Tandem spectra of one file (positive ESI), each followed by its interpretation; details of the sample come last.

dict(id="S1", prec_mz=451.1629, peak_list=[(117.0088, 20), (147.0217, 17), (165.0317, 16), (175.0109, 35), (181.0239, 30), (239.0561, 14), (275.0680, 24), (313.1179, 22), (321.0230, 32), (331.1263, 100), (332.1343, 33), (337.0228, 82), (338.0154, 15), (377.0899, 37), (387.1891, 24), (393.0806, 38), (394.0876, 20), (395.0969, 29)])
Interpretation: Ranked ion formulas (unconfirmed): C21H28N2O7P+ 0.29. Mass differences fit C4H8 to 395.0969. It comes off at 367 s.

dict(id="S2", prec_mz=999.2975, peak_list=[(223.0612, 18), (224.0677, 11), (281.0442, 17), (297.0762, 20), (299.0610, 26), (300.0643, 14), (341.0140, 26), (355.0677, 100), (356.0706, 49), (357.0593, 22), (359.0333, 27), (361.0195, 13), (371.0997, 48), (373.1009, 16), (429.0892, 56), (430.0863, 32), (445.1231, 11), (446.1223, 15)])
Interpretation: Reads as siloxane background ion. It comes off at 413 s.

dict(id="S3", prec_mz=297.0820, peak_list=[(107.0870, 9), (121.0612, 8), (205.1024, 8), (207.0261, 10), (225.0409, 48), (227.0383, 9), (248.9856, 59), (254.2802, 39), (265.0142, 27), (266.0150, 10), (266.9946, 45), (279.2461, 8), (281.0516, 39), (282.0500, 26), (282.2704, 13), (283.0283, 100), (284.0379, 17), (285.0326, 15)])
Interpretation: Unknown. It comes off at 373 s.

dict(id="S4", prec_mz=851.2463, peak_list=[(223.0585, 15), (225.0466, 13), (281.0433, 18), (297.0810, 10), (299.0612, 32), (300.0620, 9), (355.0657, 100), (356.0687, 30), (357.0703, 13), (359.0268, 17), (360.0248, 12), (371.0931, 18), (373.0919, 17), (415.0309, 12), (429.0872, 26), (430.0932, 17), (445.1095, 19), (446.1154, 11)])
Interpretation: Reads as siloxane background ion. It comes off at 406 s.

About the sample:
Source: Staphylococcus aureus
Instrument: impact
Medium: RPMI + 10% LB
Time: 5.25 h
Method: positive polarity, MS2
Strain: D592
Data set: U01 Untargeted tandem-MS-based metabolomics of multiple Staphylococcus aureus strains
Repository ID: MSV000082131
